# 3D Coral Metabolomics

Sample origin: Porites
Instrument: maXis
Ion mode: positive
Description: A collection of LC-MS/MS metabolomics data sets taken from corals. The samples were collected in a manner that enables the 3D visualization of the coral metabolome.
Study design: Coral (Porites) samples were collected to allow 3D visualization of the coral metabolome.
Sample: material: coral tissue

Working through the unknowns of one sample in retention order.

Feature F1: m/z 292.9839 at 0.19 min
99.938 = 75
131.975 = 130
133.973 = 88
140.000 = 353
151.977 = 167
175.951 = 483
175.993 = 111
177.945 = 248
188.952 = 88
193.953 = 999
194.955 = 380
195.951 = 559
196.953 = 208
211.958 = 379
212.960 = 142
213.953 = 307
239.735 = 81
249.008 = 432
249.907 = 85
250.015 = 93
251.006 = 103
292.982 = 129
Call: No formula scored well. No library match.

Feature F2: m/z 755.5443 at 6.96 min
184.066 = 23
332.223 = 26
343.227 = 29
349.271 = 64
350.274 = 30
371.254 = 767 = C22H36NaO3+
372.257 = 262
373.264 = 53
374.261 = 22
375.247 = 24
377.265 = 25
387.247 = 34
389.265 = 999 = C22H38NaO4+
390.098 = 20
390.266 = 273
391.275 = 26
393.237 = 22
403.280 = 31
407.282 = 25
411.248 = 43 = C24H36NaO4+
Call: Ion formula probably C44H76NaO8+. Confidence 0.51.

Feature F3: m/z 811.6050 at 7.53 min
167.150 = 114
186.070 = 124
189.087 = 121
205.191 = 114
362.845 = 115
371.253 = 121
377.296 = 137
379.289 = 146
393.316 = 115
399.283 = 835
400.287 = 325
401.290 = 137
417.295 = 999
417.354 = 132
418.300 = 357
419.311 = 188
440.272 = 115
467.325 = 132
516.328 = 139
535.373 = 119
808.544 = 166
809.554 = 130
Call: The ion is C48H84NaO8+. This scan alone may not settle the call.

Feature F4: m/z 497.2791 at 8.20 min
120.078 = 148 = C6H11NNa+
133.094 = 162
149.051 = 150
153.085 = 140
177.043 = 183
202.096 = 150
221.117 = 137
239.116 = 148
263.136 = 144 = C12H20N2NaO3+
290.115 = 144 = C17H17NNaO2+
309.119 = 193 = C16H18N2NaO3+
362.277 = 228
365.174 = 144
371.249 = 156 = C26H31N2+
385.149 = 197 = C22H22N2NaO3+
393.229 = 146 = C26H30N2Na+
404.164 = 140
441.217 = 437 = C26H30N2NaO3+ loss of C4H8
441.308 = 144
466.333 = 142
495.560 = 146
497.278 = 999 = C30H38N2NaO3+ precursor
Call: Ion formula probably C30H38N2NaO3+. Another ion of the same compound would help confirm this. Confidence 0.54.

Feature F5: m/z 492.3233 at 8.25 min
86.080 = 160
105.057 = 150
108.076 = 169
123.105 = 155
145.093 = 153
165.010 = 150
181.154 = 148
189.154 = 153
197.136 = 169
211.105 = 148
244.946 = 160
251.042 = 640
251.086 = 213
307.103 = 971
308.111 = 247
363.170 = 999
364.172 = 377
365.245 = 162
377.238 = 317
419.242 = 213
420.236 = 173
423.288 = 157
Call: Ion formula probably C30H42N3O3+. This scan alone may not settle the call. Some main peaks are unassigned, so the spectrum may be mixed.

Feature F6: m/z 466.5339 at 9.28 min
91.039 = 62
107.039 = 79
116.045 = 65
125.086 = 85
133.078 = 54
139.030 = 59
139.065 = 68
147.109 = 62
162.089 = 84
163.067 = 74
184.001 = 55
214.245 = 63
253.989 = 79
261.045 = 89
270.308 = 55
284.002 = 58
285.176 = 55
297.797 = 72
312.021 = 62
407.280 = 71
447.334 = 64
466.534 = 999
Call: Ion formula probably C32H68N+. This scan alone may not settle the call.

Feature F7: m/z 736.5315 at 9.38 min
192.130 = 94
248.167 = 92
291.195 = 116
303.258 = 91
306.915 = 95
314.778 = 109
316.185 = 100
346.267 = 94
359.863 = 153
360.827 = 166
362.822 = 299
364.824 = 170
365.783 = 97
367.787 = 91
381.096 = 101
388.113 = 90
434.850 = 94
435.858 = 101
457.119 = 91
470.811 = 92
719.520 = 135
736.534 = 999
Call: Ion formula probably C40H75NNaO9+. Another ion of the same compound would help confirm this.

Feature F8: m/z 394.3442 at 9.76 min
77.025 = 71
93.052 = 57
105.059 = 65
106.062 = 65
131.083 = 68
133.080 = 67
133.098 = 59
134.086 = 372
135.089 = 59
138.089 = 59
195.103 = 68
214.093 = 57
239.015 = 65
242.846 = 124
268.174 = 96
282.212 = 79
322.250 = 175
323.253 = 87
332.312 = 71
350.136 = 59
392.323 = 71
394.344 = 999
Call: Ion formula probably C28H44N+. This scan alone may not settle the call.

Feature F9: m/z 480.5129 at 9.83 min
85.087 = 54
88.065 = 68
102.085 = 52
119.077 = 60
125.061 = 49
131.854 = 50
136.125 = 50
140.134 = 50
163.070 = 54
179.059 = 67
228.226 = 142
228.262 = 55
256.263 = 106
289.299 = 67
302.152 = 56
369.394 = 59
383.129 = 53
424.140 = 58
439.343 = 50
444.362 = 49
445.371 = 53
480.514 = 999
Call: Ion formula probably C32H66NO+. This scan alone may not settle the call.

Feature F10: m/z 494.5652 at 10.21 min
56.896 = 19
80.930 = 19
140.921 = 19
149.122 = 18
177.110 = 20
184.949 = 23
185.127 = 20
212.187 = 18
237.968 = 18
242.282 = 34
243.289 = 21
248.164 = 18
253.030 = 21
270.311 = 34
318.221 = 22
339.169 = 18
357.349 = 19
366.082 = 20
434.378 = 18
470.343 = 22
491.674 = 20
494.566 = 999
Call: Ion formula probably C34H72N+.

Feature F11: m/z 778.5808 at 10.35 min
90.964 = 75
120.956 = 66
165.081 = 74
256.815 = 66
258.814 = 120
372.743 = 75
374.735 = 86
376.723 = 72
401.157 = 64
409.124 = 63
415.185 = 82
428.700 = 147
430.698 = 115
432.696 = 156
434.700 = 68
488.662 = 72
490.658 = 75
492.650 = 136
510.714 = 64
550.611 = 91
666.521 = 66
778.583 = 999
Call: Ion formula probably C43H81NNaO9+. Another ion of the same compound would help confirm this.

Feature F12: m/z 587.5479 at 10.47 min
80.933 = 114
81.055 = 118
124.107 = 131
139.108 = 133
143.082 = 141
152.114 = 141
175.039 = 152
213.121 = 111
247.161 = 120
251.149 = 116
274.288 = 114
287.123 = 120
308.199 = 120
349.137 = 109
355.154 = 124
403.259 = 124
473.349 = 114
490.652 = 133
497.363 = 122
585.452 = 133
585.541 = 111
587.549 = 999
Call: Ion formula probably C36H72N2NaO2+. Another ion of the same compound would help confirm this. Some main peaks are unassigned, so the spectrum may be mixed.

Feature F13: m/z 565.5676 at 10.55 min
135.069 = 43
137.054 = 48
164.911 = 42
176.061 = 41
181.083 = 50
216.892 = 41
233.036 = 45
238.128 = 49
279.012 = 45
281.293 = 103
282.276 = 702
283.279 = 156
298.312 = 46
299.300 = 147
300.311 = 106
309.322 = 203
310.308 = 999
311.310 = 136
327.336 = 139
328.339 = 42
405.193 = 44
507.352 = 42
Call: Ion formula probably C36H73N2O2+.

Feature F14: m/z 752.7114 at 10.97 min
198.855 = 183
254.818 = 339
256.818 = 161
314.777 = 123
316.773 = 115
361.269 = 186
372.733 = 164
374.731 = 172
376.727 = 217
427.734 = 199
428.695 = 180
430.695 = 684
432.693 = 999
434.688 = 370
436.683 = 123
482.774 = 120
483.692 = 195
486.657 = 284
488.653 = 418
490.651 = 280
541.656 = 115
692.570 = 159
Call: Ion formula probably C47H94NO5+. Some main peaks are unassigned, so the spectrum may be mixed.

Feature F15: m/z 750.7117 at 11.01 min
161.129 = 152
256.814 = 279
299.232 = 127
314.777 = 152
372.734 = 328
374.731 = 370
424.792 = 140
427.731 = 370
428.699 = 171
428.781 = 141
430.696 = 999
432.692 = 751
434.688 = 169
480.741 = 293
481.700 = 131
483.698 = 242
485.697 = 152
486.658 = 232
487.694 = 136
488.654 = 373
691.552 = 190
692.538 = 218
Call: Ion formula probably C51H92NO2+. Some main peaks are unassigned, so the spectrum may be mixed.

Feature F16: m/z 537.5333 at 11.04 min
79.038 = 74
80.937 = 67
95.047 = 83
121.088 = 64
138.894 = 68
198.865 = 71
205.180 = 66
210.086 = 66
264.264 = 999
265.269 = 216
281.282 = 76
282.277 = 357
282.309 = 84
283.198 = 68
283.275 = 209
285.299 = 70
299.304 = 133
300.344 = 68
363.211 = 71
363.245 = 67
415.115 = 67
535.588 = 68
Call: Ion formula probably C34H69N2O2+. Another ion of the same compound would help confirm this. Some main peaks are unassigned, so the spectrum may be mixed.

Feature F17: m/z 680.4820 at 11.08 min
96.910 = 53
133.071 = 54
226.028 = 55
260.805 = 50
310.328 = 50
331.007 = 50
354.338 = 53
440.202 = 95 = C25H31NO4P+
495.268 = 558 = C30H40O4P+
496.275 = 159
497.272 = 97
551.330 = 999 = C34H48O4P+
552.332 = 333
560.504 = 132
561.508 = 134
562.517 = 65
607.391 = 643 = C38H56O4P+ loss of C4H11N
608.398 = 296
609.401 = 63
663.456 = 382 = C42H64O4P+ loss of NH3
664.456 = 314
665.470 = 121
Call: Likely Tris(2,4-di-tert-butylphenyl)phosphate, CC(C)(C)c1ccc(OP(=O)(Oc2ccc(C(C)(C)C)cc2C(C)(C)C)Oc2ccc(C(C)(C)C)cc2C(C)(C)C)c(C(C)(C)C)c1 (C42H63O4P, [M+NH4]+). Class: Organic phosphoric acids and derivatives. This scan alone may not settle the call. Confidence 0.74.
Ranked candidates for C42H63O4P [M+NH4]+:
- Tris(2,4-di-tert-butylphenyl)phosphate, CC(C)(C)c1ccc(OP(=O)(Oc2ccc(C(C)(C)C)cc2C(C)(C)C)Oc2ccc(C(C)(C)C)cc2C(C)(C)C)c(C(C)(C)C)c1 (74%)
- none of these (26%)

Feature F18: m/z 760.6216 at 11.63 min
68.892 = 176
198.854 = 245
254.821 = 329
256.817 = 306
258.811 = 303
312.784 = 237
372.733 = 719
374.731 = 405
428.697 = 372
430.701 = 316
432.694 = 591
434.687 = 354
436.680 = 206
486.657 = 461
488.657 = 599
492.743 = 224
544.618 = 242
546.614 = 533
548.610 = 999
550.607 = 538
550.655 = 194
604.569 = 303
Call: Ion formula probably C43H87NO7P+. Some main peaks are unassigned, so the spectrum may be mixed.

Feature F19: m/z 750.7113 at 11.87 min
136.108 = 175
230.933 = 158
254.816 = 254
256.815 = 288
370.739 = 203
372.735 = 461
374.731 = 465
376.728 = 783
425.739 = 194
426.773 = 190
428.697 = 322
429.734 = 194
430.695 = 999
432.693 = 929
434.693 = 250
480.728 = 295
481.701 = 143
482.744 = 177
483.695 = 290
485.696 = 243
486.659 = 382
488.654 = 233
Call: Ion formula probably C51H92NO2+. Some main peaks are unassigned, so the spectrum may be mixed.

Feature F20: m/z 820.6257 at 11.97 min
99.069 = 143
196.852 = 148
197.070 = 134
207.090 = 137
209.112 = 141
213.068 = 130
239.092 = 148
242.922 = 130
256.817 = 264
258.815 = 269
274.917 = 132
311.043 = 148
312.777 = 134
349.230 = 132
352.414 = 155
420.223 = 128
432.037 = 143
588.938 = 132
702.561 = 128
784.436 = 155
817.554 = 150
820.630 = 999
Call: Ion formula probably C46H87NNaO9+. Another ion of the same compound would help confirm this.

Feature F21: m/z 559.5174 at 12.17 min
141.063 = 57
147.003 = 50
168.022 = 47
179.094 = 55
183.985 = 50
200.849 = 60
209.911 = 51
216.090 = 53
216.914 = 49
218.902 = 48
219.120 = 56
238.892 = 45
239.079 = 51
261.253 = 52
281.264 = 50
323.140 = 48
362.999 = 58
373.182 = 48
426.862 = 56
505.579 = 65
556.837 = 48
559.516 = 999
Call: Ion formula probably C34H68N2NaO2+. Another ion of the same compound would help confirm this.

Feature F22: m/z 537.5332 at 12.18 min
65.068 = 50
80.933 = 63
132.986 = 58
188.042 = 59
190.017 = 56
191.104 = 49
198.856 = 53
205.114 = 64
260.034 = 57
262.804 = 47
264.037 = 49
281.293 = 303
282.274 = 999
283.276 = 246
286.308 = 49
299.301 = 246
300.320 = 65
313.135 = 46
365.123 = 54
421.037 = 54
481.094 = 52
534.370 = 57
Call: Ion formula probably C34H69N2O2+. Some main peaks are unassigned, so the spectrum may be mixed.

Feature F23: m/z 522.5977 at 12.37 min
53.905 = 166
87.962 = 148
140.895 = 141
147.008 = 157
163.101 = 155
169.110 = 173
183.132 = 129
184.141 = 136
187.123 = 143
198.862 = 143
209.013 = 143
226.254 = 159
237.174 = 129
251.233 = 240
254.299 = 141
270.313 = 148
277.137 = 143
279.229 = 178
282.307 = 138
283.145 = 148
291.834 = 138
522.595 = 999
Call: Ion formula probably C36H76N+. Some main peaks are unassigned, so the spectrum may be mixed.

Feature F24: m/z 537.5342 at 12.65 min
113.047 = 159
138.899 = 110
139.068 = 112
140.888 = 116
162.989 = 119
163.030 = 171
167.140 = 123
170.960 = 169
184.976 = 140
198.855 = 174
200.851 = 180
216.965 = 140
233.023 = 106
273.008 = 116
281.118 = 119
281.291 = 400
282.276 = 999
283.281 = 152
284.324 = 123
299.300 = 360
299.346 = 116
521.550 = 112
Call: Ion formula probably C34H69N2O2+. Some main peaks are unassigned, so the spectrum may be mixed.
